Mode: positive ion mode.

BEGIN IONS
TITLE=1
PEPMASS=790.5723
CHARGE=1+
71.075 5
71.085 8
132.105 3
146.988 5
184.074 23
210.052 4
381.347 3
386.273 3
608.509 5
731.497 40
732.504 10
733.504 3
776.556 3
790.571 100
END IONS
Likely the lipid PC O-36:4 (C44H82NO7P, [M+Na]+). It comes off at 14.4 min.
Assigned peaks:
- m/z 71.085 C5H11+
- m/z 731.497 C41H73NaO7P+
- m/z 732.504 C41H74NaO7P+•
- m/z 776.556 C43H80NNaO7P+
- m/z 790.571 precursor

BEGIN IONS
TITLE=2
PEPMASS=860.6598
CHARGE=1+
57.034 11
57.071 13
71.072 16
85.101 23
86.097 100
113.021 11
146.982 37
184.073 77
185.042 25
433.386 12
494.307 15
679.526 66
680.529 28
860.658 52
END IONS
Small ions: 86.097 C5H12N+, 85.101 C6H13+, 57.071 C4H9+, 57.034 C3H5O+. No formula scored well. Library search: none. It comes off at 14.3 min.

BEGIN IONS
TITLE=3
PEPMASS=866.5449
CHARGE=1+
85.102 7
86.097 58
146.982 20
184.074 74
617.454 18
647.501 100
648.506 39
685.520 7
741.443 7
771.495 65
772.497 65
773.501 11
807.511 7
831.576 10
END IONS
Small ions: 86.097 C5H12N+, 85.102 C6H13+. No formula scored well. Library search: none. It comes off at 14.4 min.

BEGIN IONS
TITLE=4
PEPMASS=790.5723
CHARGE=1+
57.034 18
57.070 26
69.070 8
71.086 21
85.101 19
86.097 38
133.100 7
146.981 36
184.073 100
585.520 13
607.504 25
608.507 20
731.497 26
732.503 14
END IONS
Ion formula probably C44H82NNaO7P+. Likely class: Glycerophospholipids. It comes off at 14.5 min.
Assigned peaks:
- m/z 57.034 C3H5O+
- m/z 57.070 C4H9+
- m/z 69.070 C5H9+
- m/z 71.086 C5H11+
- m/z 85.101 C6H13+
- m/z 86.097 C5H12N+
- m/z 146.981 C2H5NaO4P+
- m/z 585.520 C37H70NaO3+
- m/z 731.497 C41H73NaO7P+

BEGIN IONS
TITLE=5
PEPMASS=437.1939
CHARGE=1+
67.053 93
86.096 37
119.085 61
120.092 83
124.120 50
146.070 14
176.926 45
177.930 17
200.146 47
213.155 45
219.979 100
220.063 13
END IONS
Small ions: 119.085 C9H11+, 86.096 C5H12N+. Often a marker: 86.096 (leucine or isoleucine immonium); isomers are possible. No formula scored well. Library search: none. It comes off at 14.4 min.

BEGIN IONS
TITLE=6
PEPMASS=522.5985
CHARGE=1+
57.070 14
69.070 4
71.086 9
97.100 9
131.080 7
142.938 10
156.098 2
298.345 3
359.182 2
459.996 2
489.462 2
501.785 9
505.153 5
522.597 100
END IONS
Ion formula C36H76N+; adduct and structure open. It comes off at 14.4 min.

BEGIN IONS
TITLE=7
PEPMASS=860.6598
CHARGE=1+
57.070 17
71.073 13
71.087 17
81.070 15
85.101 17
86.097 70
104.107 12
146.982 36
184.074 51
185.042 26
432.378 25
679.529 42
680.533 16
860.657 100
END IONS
Small ions: 104.107 C5H14NO+, 86.097 C5H12N+, 85.101 C6H13+, 81.070 C6H9+, 57.070 C4H9+. Often a marker: 104.107 (choline); isomers are possible. No formula scored well. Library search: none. It comes off at 14.3 min.

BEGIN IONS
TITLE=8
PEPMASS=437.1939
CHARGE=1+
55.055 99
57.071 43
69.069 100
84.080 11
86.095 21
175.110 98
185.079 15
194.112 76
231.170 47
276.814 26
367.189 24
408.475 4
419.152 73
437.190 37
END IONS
Small ions: 84.080 C5H10N+, 55.055 C4H7+. No formula scored well. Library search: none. It comes off at 14.4 min.

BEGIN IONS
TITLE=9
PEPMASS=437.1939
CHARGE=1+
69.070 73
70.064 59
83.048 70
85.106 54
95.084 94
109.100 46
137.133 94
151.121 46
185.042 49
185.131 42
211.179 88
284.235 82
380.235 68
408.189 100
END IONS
Small ions: 137.133 C10H17+, 70.064 C4H8N+, 69.070 C5H9+. Often a marker: 70.064 (proline immonium); isomers are possible. No formula scored well. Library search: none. It comes off at 14.2 min.

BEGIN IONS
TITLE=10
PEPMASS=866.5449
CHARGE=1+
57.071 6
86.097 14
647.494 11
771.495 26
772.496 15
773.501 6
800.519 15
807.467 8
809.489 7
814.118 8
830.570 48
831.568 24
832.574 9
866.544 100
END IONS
Neutral losses: C3H9N to 807.467. Small ions: 86.097 C5H12N+. No formula scored well. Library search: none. It comes off at 14.4 min.

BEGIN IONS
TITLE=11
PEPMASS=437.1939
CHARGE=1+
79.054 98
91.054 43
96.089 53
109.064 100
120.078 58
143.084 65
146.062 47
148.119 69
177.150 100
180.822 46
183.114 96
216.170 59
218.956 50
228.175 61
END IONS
Ion formula probably C24H30NaO6+. This scan alone may not settle the call. It comes off at 14.3 min.

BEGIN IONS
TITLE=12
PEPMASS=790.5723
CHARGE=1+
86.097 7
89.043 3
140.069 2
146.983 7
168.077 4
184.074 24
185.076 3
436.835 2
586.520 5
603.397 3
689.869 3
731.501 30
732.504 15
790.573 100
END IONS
Ion formula probably C44H82NNaO7P+. Likely class: Glycerophospholipids. It comes off at 14.5 min.
Assigned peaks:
- m/z 86.097 C5H12N+
- m/z 140.069 C5H11NNaO2+
- m/z 146.983 C2H5NaO4P+
- m/z 586.520 C38H68NO3+
- m/z 731.501 C41H73NaO7P+
- m/z 732.504 C41H74NaO7P+•
- m/z 790.573 precursor

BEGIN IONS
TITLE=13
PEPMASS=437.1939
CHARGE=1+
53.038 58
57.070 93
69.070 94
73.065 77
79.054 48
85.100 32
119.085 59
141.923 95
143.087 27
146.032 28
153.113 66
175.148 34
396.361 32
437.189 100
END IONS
Small ions: 153.113 C7H13N4+, 119.085 C9H11+, 79.054 C6H7+, 73.065 C4H9O+, 69.070 C5H9+, 57.070 C4H9+, 53.038 C4H5+. No formula scored well. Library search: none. It comes off at 14.3 min.

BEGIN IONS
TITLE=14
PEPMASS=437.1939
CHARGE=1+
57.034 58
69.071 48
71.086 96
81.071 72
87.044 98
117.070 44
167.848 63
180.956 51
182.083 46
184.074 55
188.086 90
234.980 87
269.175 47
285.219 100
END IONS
Small ions: 117.070 C9H9+, 87.044 C4H7O2+, 71.086 C5H11+, 57.034 C3H5O+. No formula scored well. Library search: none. It comes off at 14.4 min.

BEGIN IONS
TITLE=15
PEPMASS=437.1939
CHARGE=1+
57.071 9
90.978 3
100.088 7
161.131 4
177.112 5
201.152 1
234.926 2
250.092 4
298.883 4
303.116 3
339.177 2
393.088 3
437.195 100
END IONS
Ion formula probably C24H30NaO6+. This scan alone may not settle the call. It comes off at 14.4 min.

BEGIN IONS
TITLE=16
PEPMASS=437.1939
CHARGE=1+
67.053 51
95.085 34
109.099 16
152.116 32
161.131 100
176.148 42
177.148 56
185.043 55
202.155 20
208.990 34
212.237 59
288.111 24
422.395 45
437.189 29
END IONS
Ion formula probably C24H30NaO6+. This scan alone may not settle the call. It comes off at 14.2 min.

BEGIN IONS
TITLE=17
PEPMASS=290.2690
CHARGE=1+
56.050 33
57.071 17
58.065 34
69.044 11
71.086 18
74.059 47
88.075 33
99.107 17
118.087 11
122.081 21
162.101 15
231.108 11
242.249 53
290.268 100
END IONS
Ion formula C16H36NO3+; adduct and structure open. This scan alone may not settle the call. It comes off at 14.2 min.
Assigned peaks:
- m/z 56.050 C3H6N+
- m/z 58.065 C3H8N+
- m/z 71.086 C5H11+
- m/z 74.059 C3H8NO+
- m/z 88.075 C4H10NO+
- m/z 122.081 C4H12NO3+
- m/z 290.268 precursor

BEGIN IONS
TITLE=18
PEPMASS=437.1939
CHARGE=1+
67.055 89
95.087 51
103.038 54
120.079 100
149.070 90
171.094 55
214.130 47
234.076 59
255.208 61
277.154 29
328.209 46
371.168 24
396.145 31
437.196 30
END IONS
Small ions: 103.038 C4H7O3+, 67.055 C5H7+. No formula scored well. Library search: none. It comes off at 14.3 min.

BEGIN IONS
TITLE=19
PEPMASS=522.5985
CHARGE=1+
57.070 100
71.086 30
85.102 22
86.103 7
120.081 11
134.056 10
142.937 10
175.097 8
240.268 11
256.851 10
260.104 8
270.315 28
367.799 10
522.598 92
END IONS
Tentatively N,N-Didodecyl-1-dodecanamine, CCCCCCCCCCCCN(CCCCCCCCCCCC)CCCCCCCCCCCC or a related isomer (C36H75N, [M+H]+). Likely class: Organonitrogen compounds. It comes off at 14.3 min.
Assigned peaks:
- m/z 57.070 C4H9+
- m/z 71.086 C5H11+
- m/z 240.268 C16H34N+
- m/z 270.315 C18H40N+
- m/z 522.598 precursor
Candidates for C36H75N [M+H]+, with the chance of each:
- N,N-Didodecyl-1-dodecanamine, CCCCCCCCCCCCN(CCCCCCCCCCCC)CCCCCCCCCCCC, p=0.59
- other, p=0.41

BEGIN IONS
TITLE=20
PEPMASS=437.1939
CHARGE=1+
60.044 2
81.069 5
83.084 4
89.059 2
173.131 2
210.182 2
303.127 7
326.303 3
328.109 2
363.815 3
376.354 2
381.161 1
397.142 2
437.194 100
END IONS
Ion formula probably C24H30NaO6+. This scan alone may not settle the call. It comes off at 14.3 min.

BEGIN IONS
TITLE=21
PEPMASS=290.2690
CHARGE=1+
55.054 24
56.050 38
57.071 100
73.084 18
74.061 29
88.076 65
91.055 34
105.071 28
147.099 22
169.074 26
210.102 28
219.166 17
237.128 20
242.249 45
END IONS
C16H36NO3+; most likely C16H35NO3 as [M+H]+. No structure assigned. It comes off at 14.3 min.

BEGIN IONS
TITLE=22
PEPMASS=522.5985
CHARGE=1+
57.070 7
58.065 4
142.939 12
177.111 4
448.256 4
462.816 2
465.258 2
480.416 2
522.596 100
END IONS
Ion formula probably C36H76N+. It comes off at 14.2 min.

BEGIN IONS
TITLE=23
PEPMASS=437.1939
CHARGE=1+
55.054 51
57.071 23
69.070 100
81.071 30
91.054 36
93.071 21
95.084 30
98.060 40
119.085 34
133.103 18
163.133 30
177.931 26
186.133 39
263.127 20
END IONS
Ion formula probably C24H30NaO6+. It comes off at 14.2 min.
Assigned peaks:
- m/z 55.054 C4H7+
- m/z 69.070 C5H9+
- m/z 91.054 C7H7+
- m/z 119.085 C9H11+
- m/z 163.133 C8H19O3+
- m/z 263.127 C15H19O4+

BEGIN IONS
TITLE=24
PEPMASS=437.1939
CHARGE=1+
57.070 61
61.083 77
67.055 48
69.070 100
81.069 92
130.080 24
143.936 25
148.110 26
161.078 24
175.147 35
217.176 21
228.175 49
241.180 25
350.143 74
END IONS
Ion formula probably C24H30NaO6+. This scan alone may not settle the call. It comes off at 14.2 min.

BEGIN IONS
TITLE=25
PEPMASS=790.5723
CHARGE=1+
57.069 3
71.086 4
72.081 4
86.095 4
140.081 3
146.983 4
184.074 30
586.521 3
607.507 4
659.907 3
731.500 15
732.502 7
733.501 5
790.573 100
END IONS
Ion formula probably C44H82NNaO7P+. Likely class: Glycerophospholipids. It comes off at 14.4 min.
Assigned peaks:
- m/z 57.069 C4H9+
- m/z 71.086 C5H11+
- m/z 72.081 C4H10N+
- m/z 86.095 C5H12N+
- m/z 731.500 C41H73NaO7P+
- m/z 733.501 C40H73NNaO7P+•
- m/z 790.573 precursor

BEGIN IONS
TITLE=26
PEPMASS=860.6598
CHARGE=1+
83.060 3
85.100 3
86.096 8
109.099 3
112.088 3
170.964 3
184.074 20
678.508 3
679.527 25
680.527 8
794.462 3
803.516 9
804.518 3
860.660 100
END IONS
Small ions: 86.096 C5H12N+, 83.060 C4H7N2+. No formula scored well. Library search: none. It comes off at 14.3 min.

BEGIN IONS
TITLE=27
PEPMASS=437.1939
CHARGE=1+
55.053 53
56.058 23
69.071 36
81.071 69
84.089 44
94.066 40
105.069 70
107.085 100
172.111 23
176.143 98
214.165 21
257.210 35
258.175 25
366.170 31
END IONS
Ion formula probably C24H30NaO6+. This scan alone may not settle the call. It comes off at 14.2 min.

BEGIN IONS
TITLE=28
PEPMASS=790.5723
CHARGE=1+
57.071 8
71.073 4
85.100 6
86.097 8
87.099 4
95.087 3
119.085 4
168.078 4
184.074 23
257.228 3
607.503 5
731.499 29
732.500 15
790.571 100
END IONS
C44H82NNaO7P+; most likely C44H82NO7P as [M+Na]+. No structure assigned. Likely class: Glycerophospholipids. It comes off at 14.4 min.
Assigned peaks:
- m/z 86.097 C5H12N+
- m/z 119.085 C9H11+
- m/z 731.499 C41H73NaO7P+
- m/z 790.571 precursor

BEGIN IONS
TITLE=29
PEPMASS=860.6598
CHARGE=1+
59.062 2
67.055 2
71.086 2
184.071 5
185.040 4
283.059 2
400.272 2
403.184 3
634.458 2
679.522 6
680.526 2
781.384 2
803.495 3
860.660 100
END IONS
Small ions: 71.086 C5H11+. No formula scored well. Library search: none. It comes off at 14.2 min.

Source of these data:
Species: Tunicata
Acquired on: 6545 Q-TOF LC/MS
Study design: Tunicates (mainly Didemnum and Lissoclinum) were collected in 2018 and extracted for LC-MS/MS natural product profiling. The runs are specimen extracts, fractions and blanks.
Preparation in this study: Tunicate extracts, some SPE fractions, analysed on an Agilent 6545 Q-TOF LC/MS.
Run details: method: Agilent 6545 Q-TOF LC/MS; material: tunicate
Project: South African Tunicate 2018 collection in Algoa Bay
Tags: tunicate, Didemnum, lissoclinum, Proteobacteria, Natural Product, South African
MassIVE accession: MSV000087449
